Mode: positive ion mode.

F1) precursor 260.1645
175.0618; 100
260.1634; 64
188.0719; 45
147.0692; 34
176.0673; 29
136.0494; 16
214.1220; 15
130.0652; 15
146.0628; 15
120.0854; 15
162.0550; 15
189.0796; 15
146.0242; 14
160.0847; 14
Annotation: C16H22NO2+; most likely C16H21NO2 as [M+H]+. No structure assigned. Retention time: 6.4 min.

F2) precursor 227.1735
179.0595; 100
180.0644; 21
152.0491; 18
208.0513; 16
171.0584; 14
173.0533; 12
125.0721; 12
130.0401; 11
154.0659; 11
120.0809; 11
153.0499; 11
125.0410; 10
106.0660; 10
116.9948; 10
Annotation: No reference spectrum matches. No formula scored well. Retention time: 4.1 min.

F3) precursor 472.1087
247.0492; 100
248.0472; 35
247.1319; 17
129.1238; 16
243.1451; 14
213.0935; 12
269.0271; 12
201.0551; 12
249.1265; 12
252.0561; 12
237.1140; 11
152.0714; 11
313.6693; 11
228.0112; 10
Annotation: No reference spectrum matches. No formula scored well. Neutral losses: C8H13NO5 to 269.0271. By mass alone: 152.0714 C8H10NO2+. Retention time: 4.9 min.

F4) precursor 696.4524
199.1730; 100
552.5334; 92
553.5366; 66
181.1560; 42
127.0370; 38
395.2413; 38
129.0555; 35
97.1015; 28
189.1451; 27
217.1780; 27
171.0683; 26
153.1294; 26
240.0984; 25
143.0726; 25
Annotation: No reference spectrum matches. No formula scored well. By mass alone: 129.0555 C6H9O3+, 97.1015 C7H13+. Retention time: 7.7 min.

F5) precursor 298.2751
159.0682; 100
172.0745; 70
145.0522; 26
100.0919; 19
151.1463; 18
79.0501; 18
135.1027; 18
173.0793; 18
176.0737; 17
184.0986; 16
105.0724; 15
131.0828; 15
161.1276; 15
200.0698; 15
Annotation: Ion formula probably C18H36NO2+. Much of the strong signal is not assigned to this ion. Retention time: 5.9 min.

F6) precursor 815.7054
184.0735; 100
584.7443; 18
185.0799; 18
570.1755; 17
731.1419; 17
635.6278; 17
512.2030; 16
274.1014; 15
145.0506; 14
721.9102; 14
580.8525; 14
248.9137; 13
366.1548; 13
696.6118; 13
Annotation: Ion formula probably C47H96N2O6P+. A better scan would help confirm this. Retention time: 13.5 min.

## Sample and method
Species named by the depositors: Pseudomonas aeruginosa group
MS platform: maXis
Material: sputum culture in artificial CF medium
Health: cystic fibrosis
Setting: pH 8
Project: WinCF pH Experiments
MassIVE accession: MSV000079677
